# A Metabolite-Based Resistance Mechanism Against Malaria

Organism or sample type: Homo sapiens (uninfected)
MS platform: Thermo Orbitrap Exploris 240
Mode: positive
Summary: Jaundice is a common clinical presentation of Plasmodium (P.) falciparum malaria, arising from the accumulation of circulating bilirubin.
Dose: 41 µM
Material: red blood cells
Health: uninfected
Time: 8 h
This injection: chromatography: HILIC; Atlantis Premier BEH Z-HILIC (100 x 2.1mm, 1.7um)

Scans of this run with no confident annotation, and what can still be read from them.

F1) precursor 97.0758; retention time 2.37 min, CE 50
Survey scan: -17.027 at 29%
43.0540 / 9% = C3H7+; 69.0449 / 8% = C3H5N2+; 97.0759 / 100% = C5H9N2+ (precursor)
Annotation: Likely formula C5H8N2 ([M+H]+, ion C5H9N2+). A better scan would help confirm this.
Possible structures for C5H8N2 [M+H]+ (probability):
- 1,2-Dimethylimidazole, Cc1nccn1C, p=8%
- 2-ethenyl-2,3-dihydro-1H-imidazole, C=CC1NC=CN1, p=4%
- 1,2-diazabicyclo[3.2.0]hept-3-ene, C1=CC2CCN2N1, p=4%
- none of these, p=84%

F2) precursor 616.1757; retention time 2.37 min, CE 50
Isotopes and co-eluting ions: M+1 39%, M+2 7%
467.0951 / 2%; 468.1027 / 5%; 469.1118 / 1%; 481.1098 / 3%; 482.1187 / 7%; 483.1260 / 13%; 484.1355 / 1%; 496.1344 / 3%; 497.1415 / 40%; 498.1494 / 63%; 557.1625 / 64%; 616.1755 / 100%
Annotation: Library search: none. Candidate ion formulas, none certain: C28H30N3O13+ (98% of fragment height).

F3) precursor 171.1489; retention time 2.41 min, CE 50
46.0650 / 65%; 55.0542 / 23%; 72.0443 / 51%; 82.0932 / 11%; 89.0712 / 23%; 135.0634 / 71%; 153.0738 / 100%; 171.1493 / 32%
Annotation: Ion formula C9H19N2O+; adduct and structure open. The spectrum may be mixed.

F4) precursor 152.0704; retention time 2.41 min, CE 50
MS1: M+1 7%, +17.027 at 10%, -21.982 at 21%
124.0761 / 10% = C7H10NO+; 134.0599 / 100% = C8H8NO+; 143.8544 / 5%; 152.0705 / 32% = C8H10NO2+ (precursor)
Annotation: Ion formula C8H10NO2+; adduct and structure open.
Possible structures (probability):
- pyridoxine, Cc1ncc(CO)c(CO)c1O as [M+H-H2O]+, p=30%
- 2-Amino-3-methylbenzoic acid, Cc1cccc(C(=O)O)c1N as [M+H]+, p=3%
- none of these, p=67%

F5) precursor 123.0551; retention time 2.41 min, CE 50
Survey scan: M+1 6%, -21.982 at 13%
49.0657 / 3%; 76.0943 / 5%; 80.0495 / 19% = C5H6N+; 123.0552 / 100% = C6H7N2O+ (precursor)
Annotation: Likely formula C6H6N2O ([M+H]+, ion C6H7N2O+).
Possible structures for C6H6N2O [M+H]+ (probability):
- Nicotinamide, NC(=O)c1cccnc1, p=43%
- Isonicotinamide, NC(=O)c1ccncc1, p=11%
- 4H-pyrrolo[1,2-e][1,2,5]oxadiazine, C1=NOc2cccn2C1, p=6%
- none of these, p=40%

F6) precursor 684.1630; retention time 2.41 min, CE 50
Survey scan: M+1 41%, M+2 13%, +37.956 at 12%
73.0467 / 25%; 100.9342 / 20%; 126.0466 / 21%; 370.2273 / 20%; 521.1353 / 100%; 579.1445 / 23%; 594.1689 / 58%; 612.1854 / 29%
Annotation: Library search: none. Candidate ion formulas, none certain: C20H41NNaO19P2+ (80% of fragment height).

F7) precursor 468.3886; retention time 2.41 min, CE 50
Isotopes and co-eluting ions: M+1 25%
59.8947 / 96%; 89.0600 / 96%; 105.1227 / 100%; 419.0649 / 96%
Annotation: Best ion formula, uncertain: C24H54NO7+. A better scan would help confirm this. Some main peaks are unassigned, so the spectrum may be mixed.

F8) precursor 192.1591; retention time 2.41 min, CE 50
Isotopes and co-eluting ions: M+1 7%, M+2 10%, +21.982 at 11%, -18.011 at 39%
59.9515 / 65%; 76.9676 / 67%; 98.0967 / 85% = C6H12N+; 174.1482 / 100% = C9H20NO2+
Annotation: Tentatively Triisopropanolamine, CC(O)CN(CC(C)O)CC(C)O or a related isomer (C9H21NO3, [M+H]+).
Possible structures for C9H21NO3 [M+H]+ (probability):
- Triisopropanolamine, CC(O)CN(CC(C)O)CC(C)O, p=49%
- none of these, p=51%

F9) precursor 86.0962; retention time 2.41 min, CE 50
44.0495 / 22% = C2H6N+; 71.0729 / 37%; 86.0963 / 100% = C5H12N+ (precursor)
Annotation: Ion formula C5H12N+; adduct and structure open. A better scan would help confirm this.
Possible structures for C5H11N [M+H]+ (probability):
- Piperidine, C1CCNCC1, p=10%
- none of these, p=90%

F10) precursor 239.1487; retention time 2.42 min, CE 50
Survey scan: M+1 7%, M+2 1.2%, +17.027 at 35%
76.0249 / 14%; 86.0437 / 15%; 89.0595 / 100% = C4H9O2+; 133.0871 / 25%; 144.9403 / 14%; 237.1978 / 15%
Annotation: Tentatively pentaethylene glycol, OCCOCCOCCOCCOCCO (C10H22O6, [M+H]+).
Possible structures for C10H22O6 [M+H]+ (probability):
- pentaethylene glycol, OCCOCCOCCOCCOCCO, p=57%
- none of these, p=43%

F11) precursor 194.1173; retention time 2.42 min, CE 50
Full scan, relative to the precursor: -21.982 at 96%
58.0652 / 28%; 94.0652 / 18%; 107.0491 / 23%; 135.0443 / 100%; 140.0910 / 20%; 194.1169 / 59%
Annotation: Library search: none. No confident formula. Losses from the precursor: C3H9N to 135.0443. Low-mass fragments fit 107.0491 C7H7O+, 94.0652 C6H8N+, 58.0652 C3H8N+.

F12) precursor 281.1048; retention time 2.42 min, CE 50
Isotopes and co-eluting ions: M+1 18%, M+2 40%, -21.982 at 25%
60.0809 / 68% = C3H10N+; 152.0270 / 29%; 180.0207 / 100% = C9H7ClNO+; 188.9926 / 20%; 222.0326 / 55%
Annotation: Likely formula C14H18ClN2O2 ([M]+, ion C14H18ClN2O2+).
Possible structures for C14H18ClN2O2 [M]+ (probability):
- C[N+](C)(C)C(Cc1c[nH]c2ccc(Cl)cc12)C(=O)O (in silico), p=7%
- C[N+](C)(C)C(Cc1c[nH]c2c(Cl)cccc12)C(=O)O (in silico), p=5%
- none of these, p=88%

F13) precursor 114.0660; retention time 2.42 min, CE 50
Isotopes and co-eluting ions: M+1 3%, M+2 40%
44.0494 / 87% = C2H6N+; 55.0775 / 7%; 86.0713 / 13% = C3H8N3+; 114.0664 / 100% = C4H8N3O+ (precursor)
Annotation: Likely formula C4H7N3O ([M+H]+, ion C4H8N3O+).
Possible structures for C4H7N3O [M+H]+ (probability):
- Creatinine, CN1CC(=O)NC1=N, p=37%
- none of these, p=63%

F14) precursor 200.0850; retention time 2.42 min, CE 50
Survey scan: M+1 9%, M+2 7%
49.9276 / 19%; 54.0337 / 31% = C3H4N+; 60.0808 / 68% = C3H10N+; 141.0115 / 100% = C5H5N2OS+
Annotation: Best ion formula, uncertain: C8H14N3OS+.

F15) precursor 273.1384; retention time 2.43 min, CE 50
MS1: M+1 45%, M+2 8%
135.1268 / 23%; 167.0737 / 51% = C12H9N+•; 180.0815 / 100% = C13H10N+; 273.1387 / 27% = C19H17N2+ (precursor)
Annotation: Ion formula C19H17N2+; adduct and structure open. A better scan would help confirm this.
Possible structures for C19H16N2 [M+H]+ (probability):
- 9-(2-pyridin-2-ylethyl)carbazole, c1ccc(CCn2c3ccccc3c3ccccc32)nc1, p=7%
- 9-(2-pyridin-4-ylethyl)carbazole, c1ccc2c(c1)c1ccccc1n2CCc1ccncc1, p=5%
- none of these, p=88%

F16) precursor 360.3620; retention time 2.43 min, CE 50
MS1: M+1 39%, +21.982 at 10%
58.0652 / 57% = C3H8N+; 91.0545 / 100% = C7H7+; 268.3002 / 30% = C18H38N+; 360.3617 / 66% = C25H46N+ (precursor)
Annotation: Tentatively Cetalkonium, CCCCCCCCCCCCCCCC[N+](C)(C)Cc1ccccc1 or a related isomer (C25H46N, [M]+). Likely class: Benzene and substituted derivatives.
Possible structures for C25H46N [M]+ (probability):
- Cetalkonium, CCCCCCCCCCCCCCCC[N+](C)(C)Cc1ccccc1, p=56%
- none of these, p=44%

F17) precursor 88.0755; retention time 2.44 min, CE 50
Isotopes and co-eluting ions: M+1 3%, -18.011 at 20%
43.0178 / 13% = C2H3O+; 70.0652 / 42% = C4H8N+; 88.0756 / 100% = C4H10NO+ (precursor)
Annotation: Likely formula C4H9NO ([M+H]+, ion C4H10NO+).
Possible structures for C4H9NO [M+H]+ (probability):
- Dimethylacetamide, CC(=O)N(C)C, p=24%
- 3-aminobutan-2-one, CC(=O)C(C)N, p=7%
- pyrrolidin-3-ol, OC1CCNC1, p=4%
- 2-(1-Aziridinyl)ethanol, OCCN1CC1, p=3%
- none of these, p=62%

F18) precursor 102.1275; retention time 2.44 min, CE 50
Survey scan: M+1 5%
46.0654 / 8% = C2H8N+; 74.0966 / 17% = C4H12N+; 99.9761 / 6%; 102.1276 / 100% = C6H16N+ (precursor)
Annotation: Likely formula C6H15N ([M+H]+, ion C6H16N+). Likely class: Organonitrogen compounds.
Possible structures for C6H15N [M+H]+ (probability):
- Triethylamine, CCN(CC)CC, p=48%
- hexylamine, CCCCCCN, p=7%
- none of these, p=45%

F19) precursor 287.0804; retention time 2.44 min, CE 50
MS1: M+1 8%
79.0540 / 23% = C6H7+; 81.0699 / 41% = C6H9+; 97.0051 / 51% = CH6O3P+; 177.0668 / 100% = C7H14O3P+; 180.0811 / 90%
Annotation: Likely formula C9H20O6P2 ([M+H]+, ion C9H21O6P2+).
Possible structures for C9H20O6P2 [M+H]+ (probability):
- CCC1(COP(C)(=O)OC)COP(C)(=O)OC1, p=40%
- none of these, p=60%
